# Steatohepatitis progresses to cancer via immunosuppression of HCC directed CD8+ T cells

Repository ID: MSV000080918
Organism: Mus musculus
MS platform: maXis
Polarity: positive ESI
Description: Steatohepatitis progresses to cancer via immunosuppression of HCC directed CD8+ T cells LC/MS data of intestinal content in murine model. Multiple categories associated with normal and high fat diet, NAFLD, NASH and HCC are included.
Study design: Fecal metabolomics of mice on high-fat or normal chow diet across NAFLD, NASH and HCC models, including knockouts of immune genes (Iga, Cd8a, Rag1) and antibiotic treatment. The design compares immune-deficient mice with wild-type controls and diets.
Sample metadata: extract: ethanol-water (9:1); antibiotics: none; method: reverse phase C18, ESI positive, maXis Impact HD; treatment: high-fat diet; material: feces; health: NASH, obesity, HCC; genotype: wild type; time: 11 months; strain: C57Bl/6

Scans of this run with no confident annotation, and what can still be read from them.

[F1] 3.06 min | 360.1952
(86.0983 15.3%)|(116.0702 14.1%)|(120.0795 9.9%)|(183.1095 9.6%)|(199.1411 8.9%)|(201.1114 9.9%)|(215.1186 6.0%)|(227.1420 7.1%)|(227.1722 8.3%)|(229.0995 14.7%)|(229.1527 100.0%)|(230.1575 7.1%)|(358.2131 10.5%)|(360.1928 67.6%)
Tentative composition C16H30N3O4S+.
Ranked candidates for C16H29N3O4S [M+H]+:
  Met-Pro-Ile, CCC(C)C(NC(=O)C1CCCN1C(=O)C(N)CCSC)C(=O)O (0.06)
  Met-Pro-Leu, CSCCC(N)C(=O)N1CCCC1C(=O)NC(CC(C)C)C(=O)O (0.04)
  none of these (0.90)
Annotated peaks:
  m/z 116.0702 C5H10NO2+
  m/z 120.0795 C8H10N+
  m/z 199.1411 C10H19N2O2+ (loss of C6H11NO2S)
  m/z 201.1114 C10H17O4+ (loss of C6H13N3S)
  m/z 227.1722 C12H23N2O2+ (loss of C4H7NO2S)
  m/z 229.0995 C10H17N2O2S+ (loss of C6H13NO2)
  m/z 229.1527 C11H21N2O3+ (loss of C5H9NOS)
  m/z 360.1928 C16H30N3O4S+ precursor

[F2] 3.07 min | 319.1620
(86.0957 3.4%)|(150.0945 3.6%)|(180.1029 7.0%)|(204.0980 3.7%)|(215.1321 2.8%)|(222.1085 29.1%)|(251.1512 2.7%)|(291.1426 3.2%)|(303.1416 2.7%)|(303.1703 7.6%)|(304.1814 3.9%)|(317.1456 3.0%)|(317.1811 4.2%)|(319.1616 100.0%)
Tentative composition C17H23N2O4+. This scan alone may not settle the call.

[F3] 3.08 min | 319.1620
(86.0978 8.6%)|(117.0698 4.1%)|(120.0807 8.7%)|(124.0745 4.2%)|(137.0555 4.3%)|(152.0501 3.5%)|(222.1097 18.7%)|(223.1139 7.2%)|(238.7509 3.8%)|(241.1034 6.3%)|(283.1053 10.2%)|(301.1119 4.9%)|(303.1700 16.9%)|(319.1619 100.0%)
Tentative composition C17H23N2O4+. This scan alone may not settle the call.
Annotated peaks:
  m/z 86.0978 C5H12N+
  m/z 117.0698 C9H9+
  m/z 120.0807 C8H10N+ (loss of C9H13NO4)
  m/z 124.0745 C7H10NO+ (loss of C10H13NO3)
  m/z 137.0555 C3H9N2O4+ (loss of C14H14)
  m/z 152.0501 C11H6N+ (loss of C6H17NO4)
  m/z 222.1097 C12H16NO3+ (loss of C5H7NO)
  m/z 319.1619 C17H23N2O4+ precursor

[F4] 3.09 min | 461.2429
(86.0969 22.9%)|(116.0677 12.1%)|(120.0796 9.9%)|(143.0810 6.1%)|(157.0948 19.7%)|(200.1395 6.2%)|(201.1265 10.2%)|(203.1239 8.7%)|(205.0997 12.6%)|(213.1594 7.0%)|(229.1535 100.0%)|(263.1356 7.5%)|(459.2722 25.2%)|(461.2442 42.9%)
Ion C20H37N4O6S+, likely [M+H]+ of C20H36N4O6S; structure open. This scan alone may not settle the call.
Ranked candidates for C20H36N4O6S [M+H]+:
  CCC(C)C(NC(=O)C1CCCN1C(=O)C(CCSC)NC(=O)C(N)C(C)O)C(=O)O (in silico) (0.11)
  CSCCC(NC(=O)C(N)C(C)O)C(=O)N1CCCC1C(=O)NC(CC(C)C)C(=O)O (in silico) (0.05)
  none of these (0.84)
Annotated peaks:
  m/z 86.0969 C5H12N+
  m/z 120.0796 C8H10N+
  m/z 143.0810 C6H11N2O2+
  m/z 157.0948 C7H13N2O2+
  m/z 200.1395 C9H18N3O2+
  m/z 201.1265 C14H17O+
  m/z 213.1594 C11H21N2O2+
  m/z 229.1535 C11H21N2O3+
  m/z 461.2442 C20H37N4O6S+ precursor

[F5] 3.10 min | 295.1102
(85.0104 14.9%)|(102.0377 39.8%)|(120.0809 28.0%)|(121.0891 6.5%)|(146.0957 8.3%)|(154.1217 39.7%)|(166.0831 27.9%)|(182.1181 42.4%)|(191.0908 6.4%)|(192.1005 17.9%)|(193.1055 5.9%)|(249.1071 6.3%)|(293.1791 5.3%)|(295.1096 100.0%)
Ion C14H19N2O3S+, likely [M+H]+ of C14H18N2O3S; structure open. Class: Carboxylic acids and derivatives.
Ranked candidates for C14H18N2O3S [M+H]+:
  CC1NC(C(=O)NC(Cc2ccccc2)C(=O)O)CS1 (0.47)
  none of these (0.53)
Annotated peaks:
  m/z 85.0104 C4H5S+
  m/z 102.0377 C4H8NS+ (loss of C10H11NO3)
  m/z 120.0809 C8H10N+ (loss of C6H9NO3S)
  m/z 146.0957 C10H12N+ (loss of C4H7NO3S)
  m/z 154.1217 C9H16NO+ (loss of C5H3NO2S)
  m/z 182.1181 C10H16NO2+ (loss of C4H3NOS)
  m/z 192.1005 C11H14NO2+ (loss of C3H5NOS)
  m/z 249.1071 C13H17N2OS+ (loss of CH2O2)
  m/z 295.1096 C14H19N2O3S+ precursor

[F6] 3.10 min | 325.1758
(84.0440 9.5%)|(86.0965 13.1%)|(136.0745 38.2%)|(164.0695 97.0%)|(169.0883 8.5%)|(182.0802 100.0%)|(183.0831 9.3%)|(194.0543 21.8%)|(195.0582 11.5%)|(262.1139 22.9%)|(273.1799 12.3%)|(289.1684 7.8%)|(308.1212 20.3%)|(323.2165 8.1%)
Tentative composition C16H25N2O5+. Another ion of the same compound would help confirm this.
Annotated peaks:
  m/z 84.0440 C4H6NO+
  m/z 86.0965 C5H12N+
  m/z 136.0745 C8H10NO+ (loss of C8H15NO4)
  m/z 164.0695 C9H10NO2+ (loss of C7H15NO3)
  m/z 182.0802 C9H12NO3+ (loss of C7H13NO2)

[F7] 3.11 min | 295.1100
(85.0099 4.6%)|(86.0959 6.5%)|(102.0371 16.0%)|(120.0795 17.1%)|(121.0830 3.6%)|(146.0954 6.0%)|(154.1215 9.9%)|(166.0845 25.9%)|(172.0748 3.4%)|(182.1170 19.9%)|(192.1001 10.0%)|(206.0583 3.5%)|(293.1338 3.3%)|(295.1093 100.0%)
Ion C14H19N2O3S+, likely [M+H]+ of C14H18N2O3S; structure open. Class: Carboxylic acids and derivatives.
Ranked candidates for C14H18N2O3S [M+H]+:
  CC1NC(C(=O)NC(Cc2ccccc2)C(=O)O)CS1 (0.47)
  none of these (0.53)
Annotated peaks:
  m/z 85.0099 C4H5S+
  m/z 86.0959 C5H12N+
  m/z 102.0371 C4H8NS+ (loss of C10H11NO3)
  m/z 120.0795 C8H10N+ (loss of C6H9NO3S)
  m/z 146.0954 C10H12N+ (loss of C4H7NO3S)
  m/z 154.1215 C9H16NO+ (loss of C5H3NO2S)
  m/z 166.0845 C9H12NO2+ (loss of C5H7NOS)
  m/z 172.0748 C11H10NO+ (loss of C3H9NO2S)
  m/z 182.1170 C10H16NO2+ (loss of C4H3NOS)
  m/z 192.1001 C11H14NO2+ (loss of C3H5NOS)
  m/z 295.1093 C14H19N2O3S+ precursor

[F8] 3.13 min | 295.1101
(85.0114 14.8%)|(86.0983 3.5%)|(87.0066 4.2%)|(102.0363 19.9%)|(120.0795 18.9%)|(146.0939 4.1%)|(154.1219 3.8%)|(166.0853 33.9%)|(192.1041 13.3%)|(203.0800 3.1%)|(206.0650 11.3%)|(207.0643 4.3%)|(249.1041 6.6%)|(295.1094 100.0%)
Ion C14H19N2O3S+, likely [M+H]+ of C14H18N2O3S; structure open. Class: Carboxylic acids and derivatives.
Ranked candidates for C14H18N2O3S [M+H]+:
  CC1NC(C(=O)NC(Cc2ccccc2)C(=O)O)CS1 (0.47)
  none of these (0.53)
Annotated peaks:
  m/z 85.0114 C4H5S+
  m/z 87.0066 C3H3O3+
  m/z 102.0363 C4H8NS+ (loss of C10H11NO3)
  m/z 120.0795 C8H10N+ (loss of C6H9NO3S)
  m/z 154.1219 C9H16NO+ (loss of C5H3NO2S)
  m/z 166.0853 C9H12NO2+ (loss of C5H7NOS)
  m/z 203.0800 C11H11N2O2+ (loss of C3H8OS)
  m/z 249.1041 C13H17N2OS+ (loss of CH2O2)
  m/z 295.1094 C14H19N2O3S+ precursor

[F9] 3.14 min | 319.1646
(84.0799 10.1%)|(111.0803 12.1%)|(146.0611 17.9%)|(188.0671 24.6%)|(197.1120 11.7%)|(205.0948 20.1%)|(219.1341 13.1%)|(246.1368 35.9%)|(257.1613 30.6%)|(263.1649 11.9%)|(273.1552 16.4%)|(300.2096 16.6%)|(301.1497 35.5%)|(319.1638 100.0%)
Tentative composition C17H23N2O4+. This scan alone may not settle the call.

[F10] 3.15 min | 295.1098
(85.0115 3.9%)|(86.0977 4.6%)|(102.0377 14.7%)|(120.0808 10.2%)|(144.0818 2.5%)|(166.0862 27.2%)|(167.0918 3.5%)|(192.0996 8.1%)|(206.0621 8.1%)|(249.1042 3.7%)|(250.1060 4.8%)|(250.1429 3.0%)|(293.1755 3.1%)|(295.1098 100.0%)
Ion C14H19N2O3S+, likely [M+H]+ of C14H18N2O3S; structure open. This scan alone may not settle the call.
Annotated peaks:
  m/z 85.0115 C4H5S+
  m/z 86.0977 C5H12N+
  m/z 102.0377 C4H8NS+ (loss of C10H11NO3)
  m/z 120.0808 C8H10N+ (loss of C6H9NO3S)
  m/z 166.0862 C9H12NO2+ (loss of C5H7NOS)
  m/z 192.0996 C11H14NO2+ (loss of C3H5NOS)
  m/z 206.0621 C11H12NOS+ (loss of C3H7NO2)
  m/z 249.1042 C13H17N2OS+ (loss of CH2O2)
  m/z 295.1098 C14H19N2O3S+ precursor

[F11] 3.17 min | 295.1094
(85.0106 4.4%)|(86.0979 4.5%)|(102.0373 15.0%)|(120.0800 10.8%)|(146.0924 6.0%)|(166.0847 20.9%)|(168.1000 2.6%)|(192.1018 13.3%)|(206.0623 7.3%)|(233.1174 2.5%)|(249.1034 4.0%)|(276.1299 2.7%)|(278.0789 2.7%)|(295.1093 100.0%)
Tentative composition C14H19N2O3S+. This scan alone may not settle the call.
Annotated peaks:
  m/z 85.0106 C4H5S+
  m/z 102.0373 C4H8NS+ (loss of C10H11NO3)
  m/z 120.0800 C8H10N+ (loss of C6H9NO3S)
  m/z 166.0847 C9H12NO2+ (loss of C5H7NOS)
  m/z 168.1000 C9H14NO2+ (loss of C5H5NOS)
  m/z 192.1018 C11H14NO2+ (loss of C3H5NOS)
  m/z 206.0623 C11H12NOS+ (loss of C3H7NO2)
  m/z 233.1174 C14H17O3+ (loss of H2N2S)
  m/z 249.1034 C13H17N2OS+ (loss of CH2O2)
  m/z 295.1093 C14H19N2O3S+ precursor

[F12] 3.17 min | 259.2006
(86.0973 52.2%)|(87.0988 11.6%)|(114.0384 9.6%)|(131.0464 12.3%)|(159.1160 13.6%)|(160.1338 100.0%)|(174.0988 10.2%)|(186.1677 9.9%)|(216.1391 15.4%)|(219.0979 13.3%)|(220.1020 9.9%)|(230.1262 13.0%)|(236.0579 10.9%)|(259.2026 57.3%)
Ion C13H27N2O3+, likely [M+H]+ of C13H26N2O3; structure open. This scan alone may not settle the call.
Annotated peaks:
  m/z 86.0973 C5H12N+ (loss of C8H15NO3)
  m/z 159.1160 C12H15+ (loss of CH12N2O3)
  m/z 160.1338 C8H18NO2+ (loss of C5H9NO)
  m/z 259.2026 C13H27N2O3+ precursor

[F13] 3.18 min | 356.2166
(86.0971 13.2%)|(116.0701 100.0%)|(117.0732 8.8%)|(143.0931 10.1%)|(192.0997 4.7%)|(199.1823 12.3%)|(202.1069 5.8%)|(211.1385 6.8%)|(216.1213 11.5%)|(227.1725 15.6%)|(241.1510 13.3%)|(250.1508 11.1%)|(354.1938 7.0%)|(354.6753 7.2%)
Ion C17H30N3O5+, likely [M+H]+ of C17H29N3O5; structure open. This scan alone may not settle the call.
Annotated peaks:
  m/z 86.0971 C5H12N+
  m/z 116.0701 C5H10NO2+
  m/z 192.0997 C11H14NO2+ (loss of C6H16N2O3)
  m/z 202.1069 C9H16NO4+ (loss of C8H14N2O)
  m/z 216.1213 C10H18NO4+ (loss of C7H12N2O)
  m/z 227.1725 C12H23N2O2+ (loss of C5H7NO3)
  m/z 241.1510 C12H21N2O3+ (loss of C5H9NO2)

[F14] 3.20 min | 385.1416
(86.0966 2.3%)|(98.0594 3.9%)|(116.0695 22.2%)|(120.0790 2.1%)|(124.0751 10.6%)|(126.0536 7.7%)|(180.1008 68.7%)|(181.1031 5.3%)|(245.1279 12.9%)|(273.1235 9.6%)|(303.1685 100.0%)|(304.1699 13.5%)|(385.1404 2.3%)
Fragments with one fitting formula: 116.0695 C5H10NO2+. Candidate ion formulas, none certain: C20H22ClN4O2+ 0.20; C17H25N2O6S+ 0.11.

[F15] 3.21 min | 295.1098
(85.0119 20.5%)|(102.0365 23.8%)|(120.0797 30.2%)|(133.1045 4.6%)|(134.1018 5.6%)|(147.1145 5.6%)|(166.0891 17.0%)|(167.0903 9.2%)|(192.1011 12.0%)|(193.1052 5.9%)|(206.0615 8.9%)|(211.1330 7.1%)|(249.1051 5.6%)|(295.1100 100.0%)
Ion C14H19N2O3S+, likely [M+H]+ of C14H18N2O3S; structure open. Class: Carboxylic acids and derivatives. This scan alone may not settle the call.
Ranked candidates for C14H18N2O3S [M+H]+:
  CC1NC(C(=O)NC(Cc2ccccc2)C(=O)O)CS1 (0.18)
  none of these (0.82)
Annotated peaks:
  m/z 85.0119 C4H5S+
  m/z 102.0365 C4H8NS+ (loss of C10H11NO3)
  m/z 120.0797 C8H10N+ (loss of C6H9NO3S)
  m/z 147.1145 C11H15+ (loss of C3H4N2O3S)
  m/z 192.1011 C11H14NO2+ (loss of C3H5NOS)
  m/z 206.0615 C11H12NOS+ (loss of C3H7NO2)
  m/z 249.1051 C13H17N2OS+ (loss of CH2O2)
  m/z 295.1100 C14H19N2O3S+ precursor

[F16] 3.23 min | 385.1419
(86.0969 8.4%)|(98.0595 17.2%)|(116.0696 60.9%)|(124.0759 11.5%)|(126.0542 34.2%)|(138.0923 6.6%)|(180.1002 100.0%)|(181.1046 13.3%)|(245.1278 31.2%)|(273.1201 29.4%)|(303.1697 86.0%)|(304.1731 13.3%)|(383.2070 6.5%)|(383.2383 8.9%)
Fragments with one fitting formula: 138.0923 C8H12NO+, 116.0696 C5H10NO2+, 86.0969 C5H12N+. Candidate ion formulas, none certain: C17H25N2O6S+ 0.09.

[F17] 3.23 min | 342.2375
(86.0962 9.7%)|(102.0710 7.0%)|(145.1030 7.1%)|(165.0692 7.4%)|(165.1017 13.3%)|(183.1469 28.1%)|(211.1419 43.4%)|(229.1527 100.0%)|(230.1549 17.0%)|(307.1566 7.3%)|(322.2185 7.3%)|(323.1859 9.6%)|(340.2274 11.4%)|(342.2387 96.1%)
Likely diprotin A, CCC(C)C(N)C(=O)N1CCCC1C(=O)NC(C(=O)O)C(C)CC or a close isomer (C17H31N3O4, [M+H]+).
Ranked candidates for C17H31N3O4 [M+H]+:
  diprotin A, CCC(C)C(N)C(=O)N1CCCC1C(=O)NC(C(=O)O)C(C)CC (0.43)
  Leu-Pro-Ile, CCC(C)C(NC(=O)C1CCCN1C(=O)C(N)CC(C)C)C(=O)O (0.08)
  CCC(C)C(NC(=O)C1CCCN1C(=O)C(N)C(C)(C)C)C(=O)O (0.05)
  Ile-Pro-Leu, CCC(C)C(N)C(=O)N1CCCC1C(=O)NC(CC(C)C)C(=O)O (0.05)
  none of these (0.39)
Annotated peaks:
  m/z 86.0962 C5H12N+
  m/z 165.0692 C13H9+ (loss of C4H23N3O4)
  m/z 165.1017 C9H13N2O+ (loss of C8H19NO3)
  m/z 183.1469 C10H19N2O+ (loss of C7H13NO3)
  m/z 211.1419 C11H19N2O2+ (loss of C6H13NO2)
  m/z 229.1527 C11H21N2O3+ (loss of C6H11NO)
  m/z 342.2387 C17H32N3O4+ precursor

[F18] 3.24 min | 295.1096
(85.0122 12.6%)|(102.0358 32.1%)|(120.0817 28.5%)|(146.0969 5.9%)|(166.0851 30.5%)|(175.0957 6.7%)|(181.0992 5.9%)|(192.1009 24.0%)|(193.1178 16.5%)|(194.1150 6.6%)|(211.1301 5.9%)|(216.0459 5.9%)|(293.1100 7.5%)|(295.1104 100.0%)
Composition C14H19N2O3S+; not identified further. This scan alone may not settle the call.

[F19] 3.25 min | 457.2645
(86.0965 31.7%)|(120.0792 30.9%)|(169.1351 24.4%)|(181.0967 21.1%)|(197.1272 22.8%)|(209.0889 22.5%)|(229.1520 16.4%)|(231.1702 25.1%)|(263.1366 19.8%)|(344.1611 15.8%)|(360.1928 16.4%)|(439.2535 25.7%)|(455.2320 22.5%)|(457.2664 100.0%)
Tentative composition C21H37N4O7+. This scan alone may not settle the call.
Annotated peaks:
  m/z 86.0965 C5H12N+
  m/z 120.0792 C8H10N+
  m/z 181.0967 C9H13N2O2+
  m/z 197.1272 C10H17N2O2+
  m/z 229.1520 C11H21N2O3+
  m/z 231.1702 C11H23N2O3+
  m/z 344.1611 C18H22N3O4+ (loss of C3H15NO3)
  m/z 360.1928 C19H26N3O4+ (loss of C2H11NO3)
  m/z 439.2535 C21H35N4O6+ (loss of H2O)
  m/z 457.2664 C21H37N4O7+ precursor

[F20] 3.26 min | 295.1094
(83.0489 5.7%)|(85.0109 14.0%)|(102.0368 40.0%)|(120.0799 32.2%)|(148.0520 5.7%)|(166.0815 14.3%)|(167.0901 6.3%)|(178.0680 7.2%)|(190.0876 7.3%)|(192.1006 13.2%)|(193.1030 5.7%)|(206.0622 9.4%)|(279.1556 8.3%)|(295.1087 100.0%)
Ion C14H19N2O3S+, likely [M+H]+ of C14H18N2O3S; structure open. Class: Carboxylic acids and derivatives. This scan alone may not settle the call.
Ranked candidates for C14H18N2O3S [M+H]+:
  CC1NC(C(=O)NC(Cc2ccccc2)C(=O)O)CS1 (0.16)
  none of these (0.84)
Annotated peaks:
  m/z 83.0489 C5H7O+
  m/z 85.0109 C4H5S+
  m/z 102.0368 C4H8NS+ (loss of C10H11NO3)
  m/z 120.0799 C8H10N+ (loss of C6H9NO3S)
  m/z 178.0680 C10H12NS+ (loss of C4H7NO3)
  m/z 190.0876 C8H16NO2S+ (loss of C6H3NO)
  m/z 192.1006 C11H14NO2+ (loss of C3H5NOS)
  m/z 206.0622 C11H12NOS+ (loss of C3H7NO2)
  m/z 295.1087 C14H19N2O3S+ precursor

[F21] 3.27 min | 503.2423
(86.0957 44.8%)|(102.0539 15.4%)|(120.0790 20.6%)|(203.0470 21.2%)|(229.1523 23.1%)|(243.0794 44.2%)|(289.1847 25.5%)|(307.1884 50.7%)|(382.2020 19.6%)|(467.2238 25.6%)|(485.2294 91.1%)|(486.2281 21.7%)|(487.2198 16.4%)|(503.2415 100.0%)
Neutral losses: H2O to 485.2294, 2 H2O to 467.2238. Fragments with one fitting formula: 102.0539 C4H8NO2+, 86.0957 C5H12N+. Commonly read as 86.0957 (leucine or isoleucine immonium), though other structures fit.

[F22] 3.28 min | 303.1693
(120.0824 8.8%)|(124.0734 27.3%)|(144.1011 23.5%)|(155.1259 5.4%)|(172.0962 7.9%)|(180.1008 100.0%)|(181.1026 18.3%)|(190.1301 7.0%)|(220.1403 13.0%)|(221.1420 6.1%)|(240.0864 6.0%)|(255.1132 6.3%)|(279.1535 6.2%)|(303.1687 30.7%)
Tentative composition C17H23N2O3+.
Annotated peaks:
  m/z 124.0734 C7H10NO+ (loss of C10H13NO2)
  m/z 144.1011 C7H14NO2+ (loss of C10H9NO)
  m/z 172.0962 C8H14NO3+ (loss of C9H9N)
  m/z 180.1008 C10H14NO2+ (loss of C7H9NO)
  m/z 255.1132 C15H15N2O2+ (loss of C2H8O)
  m/z 303.1687 C17H23N2O3+ precursor

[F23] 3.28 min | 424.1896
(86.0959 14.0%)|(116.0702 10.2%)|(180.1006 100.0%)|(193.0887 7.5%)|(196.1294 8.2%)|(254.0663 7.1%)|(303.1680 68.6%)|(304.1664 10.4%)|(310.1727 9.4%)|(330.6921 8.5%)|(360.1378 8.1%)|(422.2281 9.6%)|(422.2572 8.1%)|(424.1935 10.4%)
Fragments with one fitting formula: 116.0702 C5H10NO2+, 86.0959 C5H12N+.

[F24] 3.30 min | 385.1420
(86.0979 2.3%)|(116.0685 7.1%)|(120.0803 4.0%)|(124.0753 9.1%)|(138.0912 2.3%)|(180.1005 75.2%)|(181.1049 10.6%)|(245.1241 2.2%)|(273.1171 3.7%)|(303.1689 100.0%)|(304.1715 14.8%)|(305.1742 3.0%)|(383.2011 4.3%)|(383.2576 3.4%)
Tentative composition C16H26NaO9+. Another ion of the same compound would help confirm this. Some main peaks are unassigned, so the spectrum may be mixed.

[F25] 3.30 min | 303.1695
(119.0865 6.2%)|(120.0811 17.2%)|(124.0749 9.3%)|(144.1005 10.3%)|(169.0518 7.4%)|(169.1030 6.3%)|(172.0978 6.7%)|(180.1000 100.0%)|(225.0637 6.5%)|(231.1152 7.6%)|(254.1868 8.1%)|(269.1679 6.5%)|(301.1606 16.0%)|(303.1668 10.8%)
Tentative composition C17H23N2O3+.
Annotated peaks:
  m/z 119.0865 C9H11+ (loss of C8H12N2O3)
  m/z 120.0811 C8H10N+ (loss of C9H13NO3)
  m/z 124.0749 C7H10NO+ (loss of C10H13NO2)
  m/z 144.1005 C7H14NO2+ (loss of C10H9NO)
  m/z 172.0978 C8H14NO3+ (loss of C9H9N)
  m/z 180.1000 C10H14NO2+ (loss of C7H9NO)

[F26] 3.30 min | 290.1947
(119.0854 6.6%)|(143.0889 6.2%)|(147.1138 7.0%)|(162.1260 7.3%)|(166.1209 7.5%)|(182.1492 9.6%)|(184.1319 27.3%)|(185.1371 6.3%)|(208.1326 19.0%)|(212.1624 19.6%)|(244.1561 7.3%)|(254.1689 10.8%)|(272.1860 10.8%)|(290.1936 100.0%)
Composition C14H28NO5+; not identified further. This scan alone may not settle the call.

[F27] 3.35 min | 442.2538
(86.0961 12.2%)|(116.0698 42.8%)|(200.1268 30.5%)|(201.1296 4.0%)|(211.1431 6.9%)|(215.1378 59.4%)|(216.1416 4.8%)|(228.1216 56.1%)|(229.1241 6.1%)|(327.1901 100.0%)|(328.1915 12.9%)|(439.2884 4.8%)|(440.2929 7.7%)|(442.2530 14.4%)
[M+H]+ of C21H35N3O7; a weak lead is COC(=O)CCC(=O)NC(CC(C)C)C(=O)NC(C(=O)N1CCCC1C(=O)O)C(C)C or something close to it. Class: Carboxylic acids and derivatives.
Ranked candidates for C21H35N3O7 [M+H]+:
  COC(=O)CCC(=O)NC(CC(C)C)C(=O)NC(C(=O)N1CCCC1C(=O)O)C(C)C (0.11)
  CC(C)CC(NC(=O)CCCC(=O)O)C(=O)NC(C(=O)N1CCCC1C(=O)O)C(C)C (in silico) (0.03)
  none of these (0.86)
Annotated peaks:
  m/z 86.0961 C5H12N+
  m/z 116.0698 C5H10NO2+
  m/z 200.1268 C10H18NO3+
  m/z 211.1431 C11H19N2O2+
  m/z 215.1378 C10H19N2O3+
  m/z 228.1216 C11H18NO4+
  m/z 327.1901 C16H27N2O5+ (loss of C5H9NO2)
  m/z 442.2530 C21H36N3O7+ precursor

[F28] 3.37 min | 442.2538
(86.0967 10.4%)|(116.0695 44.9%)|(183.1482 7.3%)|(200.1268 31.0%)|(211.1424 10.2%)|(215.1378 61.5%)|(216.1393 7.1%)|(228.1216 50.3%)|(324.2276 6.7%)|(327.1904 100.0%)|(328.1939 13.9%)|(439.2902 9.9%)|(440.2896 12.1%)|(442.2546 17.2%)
[M+H]+ of C21H35N3O7; a weak lead is COC(=O)CCC(=O)NC(CC(C)C)C(=O)NC(C(=O)N1CCCC1C(=O)O)C(C)C or something close to it. Class: Carboxylic acids and derivatives.
Ranked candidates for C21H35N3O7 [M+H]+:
  COC(=O)CCC(=O)NC(CC(C)C)C(=O)NC(C(=O)N1CCCC1C(=O)O)C(C)C (0.11)
  CC(C)CC(NC(=O)CCCC(=O)O)C(=O)NC(C(=O)N1CCCC1C(=O)O)C(C)C (in silico) (0.03)
  none of these (0.86)
Annotated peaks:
  m/z 86.0967 C5H12N+
  m/z 116.0695 C5H10NO2+
  m/z 183.1482 C10H19N2O+
  m/z 200.1268 C10H18NO3+
  m/z 211.1424 C11H19N2O2+
  m/z 215.1378 C10H19N2O3+
  m/z 228.1216 C11H18NO4+
  m/z 324.2276 C17H30N3O3+ (loss of C4H6O4)
  m/z 327.1904 C16H27N2O5+ (loss of C5H9NO2)
  m/z 442.2546 C21H36N3O7+ precursor

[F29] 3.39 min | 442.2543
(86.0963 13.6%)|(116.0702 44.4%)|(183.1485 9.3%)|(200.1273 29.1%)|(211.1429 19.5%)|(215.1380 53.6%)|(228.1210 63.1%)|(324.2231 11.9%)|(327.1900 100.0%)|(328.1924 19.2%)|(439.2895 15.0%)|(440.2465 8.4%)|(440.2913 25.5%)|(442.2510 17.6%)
[M+H]+ of C21H35N3O7; a weak lead is COC(=O)CCC(=O)NC(CC(C)C)C(=O)NC(C(=O)N1CCCC1C(=O)O)C(C)C or something close to it. Class: Carboxylic acids and derivatives.
Ranked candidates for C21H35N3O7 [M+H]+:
  COC(=O)CCC(=O)NC(CC(C)C)C(=O)NC(C(=O)N1CCCC1C(=O)O)C(C)C (0.11)
  CC(C)CC(NC(=O)CCCC(=O)O)C(=O)NC(C(=O)N1CCCC1C(=O)O)C(C)C (in silico) (0.03)
  none of these (0.86)
Annotated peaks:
  m/z 86.0963 C5H12N+
  m/z 116.0702 C5H10NO2+
  m/z 183.1485 C10H19N2O+
  m/z 200.1273 C10H18NO3+
  m/z 211.1429 C11H19N2O2+
  m/z 215.1380 C10H19N2O3+
  m/z 228.1210 C11H18NO4+
  m/z 327.1900 C16H27N2O5+ (loss of C5H9NO2)
  m/z 442.2510 C21H36N3O7+ precursor
